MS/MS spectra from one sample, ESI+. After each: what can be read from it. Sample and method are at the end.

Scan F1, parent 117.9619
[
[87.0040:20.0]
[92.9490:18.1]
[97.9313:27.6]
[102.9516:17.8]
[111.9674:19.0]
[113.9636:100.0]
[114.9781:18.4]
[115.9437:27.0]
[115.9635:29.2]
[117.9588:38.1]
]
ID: Reads as inorganic or metal-containing ion. (p = 0.65). Retention time: 15.0 min.

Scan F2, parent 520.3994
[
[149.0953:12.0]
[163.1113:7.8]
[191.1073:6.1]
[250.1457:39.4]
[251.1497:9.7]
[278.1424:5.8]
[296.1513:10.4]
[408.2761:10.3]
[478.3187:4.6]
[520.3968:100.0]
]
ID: No annotation. Retention time: 12.0 min.

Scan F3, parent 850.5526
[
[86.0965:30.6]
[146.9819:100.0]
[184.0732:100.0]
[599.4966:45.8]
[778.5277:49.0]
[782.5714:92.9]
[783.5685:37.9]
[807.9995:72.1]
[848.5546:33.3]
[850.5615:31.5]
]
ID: Fragments with one fitting formula: 86.0965 C5H12N+. Retention time: 14.5 min.

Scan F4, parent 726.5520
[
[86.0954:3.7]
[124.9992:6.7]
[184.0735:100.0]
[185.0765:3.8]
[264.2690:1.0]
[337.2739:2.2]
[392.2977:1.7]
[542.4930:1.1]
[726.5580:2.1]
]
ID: Tentative composition C40H77N3O6P+. (p = 0.61). Retention time: 13.1 min.
Assigned peaks: 124.9992 = C2H6O4P+; 184.0735 = C5H15NO4P+; 726.5580 = C40H77N3O6P+ precursor

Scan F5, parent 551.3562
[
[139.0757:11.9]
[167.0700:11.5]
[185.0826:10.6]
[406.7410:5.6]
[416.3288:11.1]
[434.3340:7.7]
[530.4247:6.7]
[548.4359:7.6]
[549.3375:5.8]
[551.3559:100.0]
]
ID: No confident match or formula. Retention time: 11.1 min.

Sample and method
Sample origin: Homo sapiens
Mass spectrometer: maXis 4G
Preparation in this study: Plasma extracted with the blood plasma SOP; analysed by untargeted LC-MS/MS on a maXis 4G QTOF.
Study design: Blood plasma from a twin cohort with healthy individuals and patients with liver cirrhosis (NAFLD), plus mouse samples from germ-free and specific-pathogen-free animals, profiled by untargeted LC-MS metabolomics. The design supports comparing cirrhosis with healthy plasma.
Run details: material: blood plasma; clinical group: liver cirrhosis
Study: Nobel twin study blood plasma
Accession: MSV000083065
